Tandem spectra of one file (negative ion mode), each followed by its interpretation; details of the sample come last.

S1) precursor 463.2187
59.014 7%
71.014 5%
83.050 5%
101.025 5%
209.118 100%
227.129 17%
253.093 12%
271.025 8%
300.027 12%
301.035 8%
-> C21H35O11-; most likely C21H36O11 as [M-H]-. No structure assigned. Estimated probability 0.85. Energy setting: 27.5.
Peaks:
59.014 C2H3O2-
71.014 C3H3O2-
83.050 C5H7O-
101.025 C4H5O3-
209.118 C12H17O3-
227.129 C12H19O4-
253.093 C9H17O8-

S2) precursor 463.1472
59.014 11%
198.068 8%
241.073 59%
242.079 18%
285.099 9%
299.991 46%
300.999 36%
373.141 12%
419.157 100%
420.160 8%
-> C20H23N4O9-; most likely C20H24N4O9 as [M-H]-. No structure assigned. Estimated probability 0.78. Energy setting: 27.5.
Peaks:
59.014 C2H3O2-
198.068 C11H8N3O-
241.073 C12H9N4O2-
285.099 C14H13N4O3-
373.141 C19H21N2O6-
419.157 C19H23N4O7-

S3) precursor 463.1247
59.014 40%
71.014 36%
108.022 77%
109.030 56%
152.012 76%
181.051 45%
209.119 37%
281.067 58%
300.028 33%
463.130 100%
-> Tentative formulas, best first: C22H23O11-, score 0.82; C23H19N4O7-, score 0.09. Assuming C22H23O11-: fragments: 281.067 C13H13O7-, 209.119 C12H17O3-, 181.051 C9H9O4-, 109.030 C6H5O2-, 71.014 C3H3O2-, 59.014 C2H3O2-. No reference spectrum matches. Energy setting: 27.5.

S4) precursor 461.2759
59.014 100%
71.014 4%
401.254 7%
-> Ion formula probably C23H41O9-. Estimated probability 0.83. Energy setting: 27.5.
Peaks:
59.014 C2H3O2-
401.254 C21H37O7-

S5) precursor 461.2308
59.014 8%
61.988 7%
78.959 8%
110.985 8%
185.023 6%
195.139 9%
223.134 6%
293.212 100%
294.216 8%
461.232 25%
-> C22H38O8P-; most likely C22H39O8P as [M-H]-. No structure assigned. Estimated probability 0.84. Energy setting: 27.5.
Peaks:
59.014 C2H3O2-
78.959 O3P-
110.985 CH4O4P-
185.023 C4H10O6P-
195.139 C12H19O2-
223.134 C13H19O3-
293.212 C18H29O3-
461.232 C22H38O8P- precursor
Chance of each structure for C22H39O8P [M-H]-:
CCC=CCC1OC1CC=CCCCCCCCC(=O)OCC(O)COP(=O)(O)OC (in silico): 15%
CCCCCC(=O)C=CC=CCCCCCCCC(=O)OCC(O)COP(=O)(O)OC (in silico): 7%
not listed: 78%

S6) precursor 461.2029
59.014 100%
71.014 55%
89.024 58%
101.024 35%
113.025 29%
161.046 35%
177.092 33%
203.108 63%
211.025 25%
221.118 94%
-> C21H33O11-; most likely C19H30O9 as [M+CH3COO]-. No structure assigned. Estimated probability 0.78. Energy setting: 27.5.
Peaks:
59.014 C2H3O2-
71.014 C3H3O2-
89.024 C3H5O3-
101.024 C4H5O3-
113.025 C5H5O3-
161.046 C6H9O5-
177.092 C11H13O2-
203.108 C13H15O2-
211.025 C9H7O6-
221.118 C13H17O3-

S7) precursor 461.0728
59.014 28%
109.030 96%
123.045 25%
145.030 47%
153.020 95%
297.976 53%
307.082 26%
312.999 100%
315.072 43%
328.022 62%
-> [M-H]- of C21H18O12; a weak lead is COc1c(O)cc2c(=O)oc3c(OC)c(OC4OCC(O)C(O)C4O)cc4c(=O)oc1c2c34 or something close to it. Estimated probability 0.51. Energy setting: 27.5.
Peaks:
59.014 C2H3O2-
109.030 C6H5O2-
123.045 C7H7O2-
145.030 C9H5O2-
153.020 C7H5O4-
Chance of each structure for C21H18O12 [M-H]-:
COc1c(O)cc2c(=O)oc3c(OC)c(OC4OCC(O)C(O)C4O)cc4c(=O)oc1c2c34: 28%
COc1cc2c(=O)oc3c(OC)c(OC4OC(CO)C(O)C4O)cc4c(=O)oc(c1O)c2c34: 8%
COc1c(O)cc2c(=O)oc3c(OC)c(OC4OC(CO)C(O)C4O)cc4c(=O)oc1c2c34 (in silico): 5%
COc1c(O)cc2c(=O)oc3c(OC)c(OC4COC(O)C(O)C4O)cc4c(=O)oc1c2c34: 3%
not listed: 56%

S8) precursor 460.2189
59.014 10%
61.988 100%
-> By mass alone: 59.014 C2H3O2-. Tentative formulas, best first: C21H34NO10-, score 0.76; C22H38NO5S2-, score 0.15. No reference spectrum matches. Energy setting: 27.5.

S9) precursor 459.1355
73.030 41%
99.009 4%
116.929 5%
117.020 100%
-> Ion formula probably C16H27O15-. Estimated probability 0.76. Energy setting: 27.5.
Peaks:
73.030 C3H5O2-
99.009 C4H3O3-
117.020 C4H5O4-

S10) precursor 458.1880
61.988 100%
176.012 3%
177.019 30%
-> Tentative formulas, best first: C17H32NO13-, score 0.65. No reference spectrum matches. Energy setting: 27.5.

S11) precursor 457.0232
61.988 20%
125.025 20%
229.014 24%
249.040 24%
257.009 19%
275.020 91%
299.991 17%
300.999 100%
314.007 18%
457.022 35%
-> By mass alone: 125.025 C6H5O3-. No formula scored well. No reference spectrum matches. Energy setting: 27.5.

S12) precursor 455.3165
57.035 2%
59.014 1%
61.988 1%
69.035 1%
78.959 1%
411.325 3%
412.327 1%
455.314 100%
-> By mass alone: 69.035 C4H5O-, 59.014 C2H3O2-, 57.035 C3H5O-. No formula scored well. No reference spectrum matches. Energy setting: 27.5.

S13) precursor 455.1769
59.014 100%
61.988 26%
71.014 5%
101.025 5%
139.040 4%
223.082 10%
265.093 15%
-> Ion formula probably C18H31O13-. Estimated probability 0.63. Energy setting: 27.5.
Peaks:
59.014 C2H3O2-
71.014 C3H3O2-
101.025 C4H5O3-
139.040 C7H7O3-
223.082 C8H15O7-
265.093 C10H17O8-

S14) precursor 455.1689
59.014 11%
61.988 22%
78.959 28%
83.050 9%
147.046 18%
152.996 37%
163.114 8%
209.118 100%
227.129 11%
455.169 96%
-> Ion formula probably C18H32O11P-. Estimated probability 0.51. Energy setting: 27.5.
Peaks:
59.014 C2H3O2-
78.959 O3P-
83.050 C5H7O-
147.046 C9H7O2-
152.996 C3H6O5P-
163.114 C11H15O-
209.118 C12H17O3-
227.129 C12H19O4-
455.169 C18H32O11P- precursor

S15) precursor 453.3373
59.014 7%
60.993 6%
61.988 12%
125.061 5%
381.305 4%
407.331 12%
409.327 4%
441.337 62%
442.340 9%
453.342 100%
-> Tentative formulas, best first: C30H45O3-, score 0.92. Assuming C30H45O3-: main product ions: 407.331 C29H43O-, 125.061 C7H9O2-, 60.993 CHO3-, 59.014 C2H3O2-. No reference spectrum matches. Energy setting: 27.5.

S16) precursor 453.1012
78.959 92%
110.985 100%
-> Ion formula probably C13H26O15P-. Estimated probability 0.69. Energy setting: 27.5.
Peaks:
78.959 O3P-
110.985 CH4O4P-

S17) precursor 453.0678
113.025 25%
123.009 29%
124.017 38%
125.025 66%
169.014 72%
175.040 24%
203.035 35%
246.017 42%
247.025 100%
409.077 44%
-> Tentative formulas, best first: C19H17O13-, score 0.76. Assuming C19H17O13-: assigned ions: 409.077 C18H17O11-, 247.025 C12H7O6-, 203.035 C11H7O4-, 175.040 C10H7O3-, 169.014 C7H5O5-, 125.025 C6H5O3-, 113.025 C5H5O3-. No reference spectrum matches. Energy setting: 27.5.

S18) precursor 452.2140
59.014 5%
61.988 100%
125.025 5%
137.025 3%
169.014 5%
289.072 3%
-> Tentative formulas, best first: C19H34NO11-, score 0.56. Assuming C19H34NO11-: peaks explained: 169.014 C7H5O5-, 125.025 C6H5O3-, 59.014 C2H3O2-. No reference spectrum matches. Energy setting: 27.5.

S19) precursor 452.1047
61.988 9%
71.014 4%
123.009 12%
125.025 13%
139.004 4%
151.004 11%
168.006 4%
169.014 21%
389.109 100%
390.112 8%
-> Tentative formulas, best first: C16H22NO14-, score 0.74. Assuming C16H22NO14-: main product ions: 169.014 C7H5O5-, 125.025 C6H5O3-. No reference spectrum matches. Energy setting: 27.5.

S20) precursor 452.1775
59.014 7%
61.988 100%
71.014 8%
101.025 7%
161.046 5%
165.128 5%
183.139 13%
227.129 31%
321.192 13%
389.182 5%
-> Tentative formulas, best first: C18H30NO12-, score 0.83; C19H34NO7S2-, score 0.15. Assuming C18H30NO12-: peaks explained: 321.192 C15H29O7-, 227.129 C12H19O4-, 183.139 C11H19O2-, 165.128 C11H17O-, 161.046 C6H9O5-, 101.025 C4H5O3-, 71.014 C3H3O2-, 59.014 C2H3O2-. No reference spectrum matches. Energy setting: 27.5.

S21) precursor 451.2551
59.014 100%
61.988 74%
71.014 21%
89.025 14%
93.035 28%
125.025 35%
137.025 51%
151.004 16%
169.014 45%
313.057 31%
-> By mass alone: 125.025 C6H5O3-, 93.035 C6H5O-, 89.025 C3H5O3-, 71.014 C3H3O2-, 59.014 C2H3O2-. Possible markers: 93.035 (phenolate). Tentative formulas, best first: C22H35N4O6-, score 0.29. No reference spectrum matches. Energy setting: 27.5.

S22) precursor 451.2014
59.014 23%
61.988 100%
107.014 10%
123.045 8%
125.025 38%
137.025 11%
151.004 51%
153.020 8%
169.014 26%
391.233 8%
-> Tentative formulas, best first: C21H31N4O5S-, score 0.54. Assuming C21H31N4O5S-: fragment formulas: 169.014 C7H5O5-, 153.020 C7H5O4-, 137.025 C7H5O3-, 125.025 C6H5O3-, 123.045 C7H7O2-, 59.014 C2H3O2-. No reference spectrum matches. Energy setting: 27.5.

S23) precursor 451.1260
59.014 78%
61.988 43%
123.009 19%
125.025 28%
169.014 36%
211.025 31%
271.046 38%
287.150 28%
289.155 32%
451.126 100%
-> By mass alone: 125.025 C6H5O3-, 59.014 C2H3O2-. No formula scored well. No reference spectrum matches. Energy setting: 27.5.

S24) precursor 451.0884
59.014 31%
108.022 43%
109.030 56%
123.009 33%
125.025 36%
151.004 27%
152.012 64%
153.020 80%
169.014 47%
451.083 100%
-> Tentative formulas, best first: C20H19O12-, score 0.87; C21H15N4O8-, score 0.10. Assuming C20H19O12-: main product ions: 169.014 C7H5O5-, 153.020 C7H5O4-, 125.025 C6H5O3-, 109.030 C6H5O2-, 59.014 C2H3O2-. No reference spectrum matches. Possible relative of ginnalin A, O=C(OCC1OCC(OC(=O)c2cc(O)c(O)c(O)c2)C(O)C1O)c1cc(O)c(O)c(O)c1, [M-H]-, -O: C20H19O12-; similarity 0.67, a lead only. Energy setting: 27.5.

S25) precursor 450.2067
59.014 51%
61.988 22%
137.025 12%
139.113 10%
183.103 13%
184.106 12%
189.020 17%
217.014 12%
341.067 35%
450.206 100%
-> By mass alone: 139.113 C9H15O-, 59.014 C2H3O2-. No formula scored well. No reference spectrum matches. Energy setting: 27.5.

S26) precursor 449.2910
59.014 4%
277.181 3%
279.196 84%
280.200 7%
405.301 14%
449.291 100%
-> Precursor loses CO2 to 405.301. Tentative formulas, best first: C26H41O6-, score 0.78. Assuming C26H41O6-: assigned ions: 405.301 C25H41O4-, 279.196 C17H27O3-, 277.181 C17H25O3-, 59.014 C2H3O2-. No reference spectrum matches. Energy setting: 27.5.

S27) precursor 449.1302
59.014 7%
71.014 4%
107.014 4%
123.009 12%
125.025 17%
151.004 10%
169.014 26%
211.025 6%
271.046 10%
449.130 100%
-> [M-H]- of C18H26O13; a weak lead is CC(O)(CO)C(O)COC1OC(COC(=O)c2cc(O)c(O)c(O)c2)C(O)C(O)C1O or something close to it. Estimated probability 0.51. Energy setting: 27.5.
Peaks:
59.014 C2H3O2-
71.014 C3H3O2-
125.025 C6H5O3-
169.014 C7H5O5-
211.025 C9H7O6-
271.046 C11H11O8-
449.130 C18H25O13- precursor

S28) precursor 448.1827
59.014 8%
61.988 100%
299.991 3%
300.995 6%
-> By mass alone: 59.014 C2H3O2-. Tentative formulas, best first: C19H30NO11-, score 0.45. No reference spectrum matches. Energy setting: 27.5.

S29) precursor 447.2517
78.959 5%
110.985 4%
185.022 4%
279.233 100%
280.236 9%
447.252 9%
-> [M-H]- of C22H41O7P; a weak lead is CCCCCC=CCC=CCCCCCCCC(=O)OCC(O)COP(=O)(O)OC or something close to it. Class: Glycerophospholipids. Estimated probability 0.56. Energy setting: 27.5.
Peaks:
78.959 O3P-
110.985 CH4O4P-
279.233 C18H31O2-
447.252 C22H40O7P- precursor
Chance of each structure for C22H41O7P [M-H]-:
CCCCCC=CCC=CCCCCCCCC(=O)OCC(O)COP(=O)(O)OC: 56%
CCCCCC=CCC=CCCCCCCCC(=O)OC(CO)COP(=O)(O)OC (in silico): 6%
not listed: 38%

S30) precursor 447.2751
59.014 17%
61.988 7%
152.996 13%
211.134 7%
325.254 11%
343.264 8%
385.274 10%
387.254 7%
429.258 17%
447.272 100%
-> Precursor loses C2H4O2 to 387.254. By mass alone: 59.014 C2H3O2-. No formula scored well. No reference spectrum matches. Energy setting: 27.5.

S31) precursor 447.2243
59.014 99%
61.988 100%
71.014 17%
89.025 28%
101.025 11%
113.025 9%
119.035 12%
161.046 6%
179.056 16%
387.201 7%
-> The ion is C21H35O10-. Estimated probability 0.98. Energy setting: 27.5.
Peaks:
59.014 C2H3O2-
71.014 C3H3O2-
89.025 C3H5O3-
101.025 C4H5O3-
113.025 C5H5O3-
119.035 C4H7O4-
161.046 C6H9O5-
179.056 C6H11O6-

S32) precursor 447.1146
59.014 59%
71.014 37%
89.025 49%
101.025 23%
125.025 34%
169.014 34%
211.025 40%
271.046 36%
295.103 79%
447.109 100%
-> Tentative formulas, best first: C18H23O13-, score 0.81. If right, neutral C18H24O13, [M-H]-. Assuming C18H23O13-: assigned ions: 295.103 C11H19O9-, 271.046 C11H11O8-, 211.025 C9H7O6-, 169.014 C7H5O5-, 125.025 C6H5O3-, 101.025 C4H5O3-, 89.025 C3H5O3-, 71.014 C3H3O2-, 59.014 C2H3O2-. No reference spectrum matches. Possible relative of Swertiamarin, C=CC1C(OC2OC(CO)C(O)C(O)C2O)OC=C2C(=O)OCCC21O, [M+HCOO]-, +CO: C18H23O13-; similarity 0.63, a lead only. Energy setting: 27.5.

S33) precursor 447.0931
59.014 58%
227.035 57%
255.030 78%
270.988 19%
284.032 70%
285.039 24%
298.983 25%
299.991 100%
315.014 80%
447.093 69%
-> By mass alone: 59.014 C2H3O2-. No formula scored well. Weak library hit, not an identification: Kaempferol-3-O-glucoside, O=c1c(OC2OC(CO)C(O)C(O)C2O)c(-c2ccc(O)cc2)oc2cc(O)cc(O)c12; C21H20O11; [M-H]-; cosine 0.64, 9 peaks. Energy setting: 27.5.

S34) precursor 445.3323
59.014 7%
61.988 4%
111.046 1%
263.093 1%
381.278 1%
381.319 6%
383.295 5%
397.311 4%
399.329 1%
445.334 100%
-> Precursor loses CH2O2 to 399.329. By mass alone: 111.046 C6H7O2-, 59.014 C2H3O2-. No formula scored well. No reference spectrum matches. Energy setting: 27.5.

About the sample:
Organism listed for the study: Quercus aliena var. acutiserrata
Mass spectrometer: Q Exactive
Title: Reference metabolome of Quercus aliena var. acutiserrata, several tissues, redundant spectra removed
